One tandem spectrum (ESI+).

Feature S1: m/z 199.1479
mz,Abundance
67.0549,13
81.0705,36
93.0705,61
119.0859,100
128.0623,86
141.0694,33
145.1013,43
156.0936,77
Fragments: 145.1013 C11H13+, 119.0859 C9H11+, 93.0705 C7H9+, 81.0705 C6H9+. Best ion formula, uncertain: C15H19+. Estimated probability 0.81.
